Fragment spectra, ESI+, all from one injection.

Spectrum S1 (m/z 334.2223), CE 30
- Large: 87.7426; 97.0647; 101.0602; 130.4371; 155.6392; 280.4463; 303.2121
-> Tentative composition C16H32NO6+. Much of the strong signal is not assigned to this ion. The spectrum may be mixed. RT = 18.0 min

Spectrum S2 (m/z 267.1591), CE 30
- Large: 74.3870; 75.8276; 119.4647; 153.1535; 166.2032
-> The ion is C15H23O4+. A better scan would help confirm this. Much of the strong signal is not assigned to this ion. The spectrum may be mixed. RT = 17.9 min

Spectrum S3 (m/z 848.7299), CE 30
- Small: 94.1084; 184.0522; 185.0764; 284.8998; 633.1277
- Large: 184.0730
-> Tentative composition C48H100N2O7P+. What was isolated is the M+1 isotope of that ion. RT = 17.9 min

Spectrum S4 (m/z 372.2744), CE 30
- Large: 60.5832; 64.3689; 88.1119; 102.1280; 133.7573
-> Tentative composition C20H38NO5+. The spectrum may be mixed. RT = 18.0 min.
Fragment ions: 102.1280: C6H16N+ | 88.1119: C5H14N+

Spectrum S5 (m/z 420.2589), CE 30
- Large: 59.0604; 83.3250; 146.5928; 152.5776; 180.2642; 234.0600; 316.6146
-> Tentative composition C20H38NO8+. A better scan would help confirm this. Much of the strong signal is not assigned to this ion. RT = 17.9 min

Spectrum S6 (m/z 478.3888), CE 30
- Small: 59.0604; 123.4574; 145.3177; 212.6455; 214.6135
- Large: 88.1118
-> The ion is C29H52NO4+. RT = 18.0 min.
Fragment ions: 88.1118: C5H14N+

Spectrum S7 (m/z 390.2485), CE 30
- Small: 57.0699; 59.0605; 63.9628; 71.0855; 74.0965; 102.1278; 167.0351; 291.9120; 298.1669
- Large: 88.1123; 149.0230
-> Small ions: 102.1278 C6H16N+, 88.1123 C5H14N+, 71.0855 C5H11+, 59.0605 C2H7N2+, 57.0699 C4H9+. RT = 17.9 min

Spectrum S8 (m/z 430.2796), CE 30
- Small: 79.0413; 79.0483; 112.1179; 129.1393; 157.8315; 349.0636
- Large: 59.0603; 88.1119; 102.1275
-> Small ions: 102.1275 C6H16N+, 88.1119 C5H14N+, 59.0603 C2H7N2+. The spectrum may be mixed. RT = 18.0 min

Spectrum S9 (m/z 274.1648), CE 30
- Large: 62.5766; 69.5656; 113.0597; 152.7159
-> The ion is C13H24NO5+. A better scan would help confirm this. The spectrum may be mixed. RT = 17.9 min

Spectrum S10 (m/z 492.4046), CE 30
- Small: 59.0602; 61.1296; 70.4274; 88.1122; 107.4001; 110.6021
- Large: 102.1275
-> Tentative composition C30H54NO4+. RT = 18.0 min.
Fragment ions: 102.1275: C6H16N+ | 88.1122: C5H14N+

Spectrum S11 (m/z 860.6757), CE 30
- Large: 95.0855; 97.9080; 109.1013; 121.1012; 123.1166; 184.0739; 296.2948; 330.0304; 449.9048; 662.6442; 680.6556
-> Small ions: 123.1166 C9H15+, 121.1012 C9H13+, 109.1013 C8H13+, 95.0855 C7H11+. RT = 17.9 min

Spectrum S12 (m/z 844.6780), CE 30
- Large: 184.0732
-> Ion C48H95NO8P+, likely [M+H]+ of C48H94NO8P; structure open. RT = 18.0 min.
Fragment ions: 184.0732: C5H15NO4P+

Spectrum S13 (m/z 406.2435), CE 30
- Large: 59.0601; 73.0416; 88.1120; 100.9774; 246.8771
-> Tentative composition C19H36NO8+. A better scan would help confirm this. Much of the strong signal is not assigned to this ion. RT = 18.0 min

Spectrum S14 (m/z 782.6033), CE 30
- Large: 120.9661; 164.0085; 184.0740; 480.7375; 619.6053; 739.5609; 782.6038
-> Probably PE O-38:1, C43H86NO7P, as [M+Na]+. RT = 17.9 min.
Fragment ions: 782.6038: C43H86NNaO7P+ precursor | 739.5609: C41H81NaO7P+ | 164.0085: C2H8NNaO4P+

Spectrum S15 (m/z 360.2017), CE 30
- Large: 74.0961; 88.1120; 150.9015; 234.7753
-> Tentative composition C17H30NO7+. Another ion of the same compound would help confirm this. The spectrum may be mixed. RT = 18.0 min.
Fragment ions: 88.1120: C5H14N+ | 74.0961: C4H12N+

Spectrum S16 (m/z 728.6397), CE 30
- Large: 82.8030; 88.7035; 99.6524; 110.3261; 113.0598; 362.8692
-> Tentative composition C43H86NO7+. A better scan would help confirm this. Much of the strong signal is not assigned to this ion. RT = 17.9 min

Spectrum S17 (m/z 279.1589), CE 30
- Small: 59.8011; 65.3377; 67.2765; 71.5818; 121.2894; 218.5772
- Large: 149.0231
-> Ion C16H23O4+, likely [M+H]+ of C16H22O4; structure open. A better scan would help confirm this. RT = 18.0 min.
Fragment ions: 149.0231: C8H5O3+
Chance of each structure for C16H22O4 [M+H]+: Dibutyl phthalate, CCCCOC(=O)c1ccccc1C(=O)OCCCC: 0.29 | Diisobutyl phthalate, CC(C)COC(=O)c1ccccc1C(=O)OCC(C)C: 0.12 | Octyl hydrogen phthalate, CCCCCCCCOC(=O)c1ccccc1C(=O)O: 0.03 | not listed: 0.56

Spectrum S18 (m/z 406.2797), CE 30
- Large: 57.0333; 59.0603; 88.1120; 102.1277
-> Tentative composition C20H40NO7+. A better scan would help confirm this. The spectrum may be mixed. RT = 17.9 min.
Fragment ions: 102.1277: C6H16N+ | 88.1120: C5H14N+ | 57.0333: C3H5O+

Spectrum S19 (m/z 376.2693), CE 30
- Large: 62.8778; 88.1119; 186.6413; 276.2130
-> Tentative composition C19H38NO6+. A better scan would help confirm this. The spectrum may be mixed. RT = 17.9 min.
Fragment ions: 88.1119: C5H14N+

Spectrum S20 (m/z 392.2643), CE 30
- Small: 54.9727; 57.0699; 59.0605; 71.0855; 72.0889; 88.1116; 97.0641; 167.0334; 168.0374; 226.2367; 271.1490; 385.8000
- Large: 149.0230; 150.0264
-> Tentative composition C19H38NO7+. Another ion of the same compound would help confirm this. The spectrum may be mixed. RT = 18.0 min.
Fragment ions: 167.0334: C8H7O4+ | 149.0230: C8H5O3+ | 88.1116: C5H14N+ | 71.0855: C5H11+ | 57.0699: C4H9+

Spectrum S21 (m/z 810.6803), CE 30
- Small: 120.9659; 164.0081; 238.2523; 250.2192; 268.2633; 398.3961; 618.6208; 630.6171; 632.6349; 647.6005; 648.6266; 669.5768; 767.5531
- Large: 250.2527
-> A weak lead: HexCer 42:2;O2, C48H91NO8, [M+H]+. The spectrum may be mixed. RT = 17.9 min.
Fragment ions: 648.6266: C42H82NO3+ | 630.6171: C42H80NO2+ | 268.2633: C17H34NO+ | 250.2527: C17H32N+ | 238.2523: C16H32N+

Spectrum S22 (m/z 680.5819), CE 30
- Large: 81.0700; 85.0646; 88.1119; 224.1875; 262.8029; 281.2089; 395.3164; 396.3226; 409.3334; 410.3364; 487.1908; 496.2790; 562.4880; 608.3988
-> Tentative composition C41H78NO6+. RT = 17.9 min

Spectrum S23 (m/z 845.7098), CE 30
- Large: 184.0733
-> Tentative composition C48H98N2O7P+. RT = 18.0 min.
Fragment ions: 184.0733: C5H15NO4P+

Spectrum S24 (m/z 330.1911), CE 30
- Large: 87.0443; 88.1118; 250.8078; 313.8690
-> Tentative composition C16H28NO6+. The spectrum may be mixed. RT = 18.0 min.
Fragment ions: 88.1118: C5H14N+ | 87.0443: C4H7O2+

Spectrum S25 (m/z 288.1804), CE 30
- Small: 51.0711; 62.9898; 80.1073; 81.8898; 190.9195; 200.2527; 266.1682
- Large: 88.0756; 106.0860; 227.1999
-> Tentative composition C14H26NO5+. A better scan would help confirm this. The spectrum may be mixed. RT = 18.0 min.
Fragment ions: 106.0860: C4H12NO2+ | 88.0756: C4H10NO+

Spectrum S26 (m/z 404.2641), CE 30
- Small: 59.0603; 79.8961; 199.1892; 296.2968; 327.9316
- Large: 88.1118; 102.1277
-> Tentative composition C20H38NO7+. A better scan would help confirm this. RT = 18.0 min.
Fragment ions: 102.1277: C6H16N+ | 88.1118: C5H14N+

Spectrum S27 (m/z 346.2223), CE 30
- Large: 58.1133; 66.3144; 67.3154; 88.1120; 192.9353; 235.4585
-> The ion is C17H32NO6+. A better scan would help confirm this. Much of the strong signal is not assigned to this ion. RT = 18.0 min

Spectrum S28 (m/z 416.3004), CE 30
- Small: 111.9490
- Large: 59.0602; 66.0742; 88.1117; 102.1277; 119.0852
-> Tentative composition C22H42NO6+. A better scan would help confirm this. The spectrum may be mixed. RT = 18.0 min.
Fragment ions: 119.0852: C9H11+ | 102.1277: C6H16N+ | 88.1117: C5H14N+

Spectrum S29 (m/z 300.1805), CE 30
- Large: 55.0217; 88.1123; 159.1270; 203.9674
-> Tentative composition C15H26NO5+. Much of the strong signal is not assigned to this ion. RT = 18.0 min

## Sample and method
Species: Caenorhabditis elegans
Mass spectrometer: Thermo Orbitrap ID-X Tribrid
Sample: genotype: osm-8(dr170) mutant; material: whole worms (day 1 adults); method: positive mode lipidomics, C18; time: day 1 adult; medium: NGM plates with OP50, 51 mM NaCl; sample source: C.Elegans tissue
Project: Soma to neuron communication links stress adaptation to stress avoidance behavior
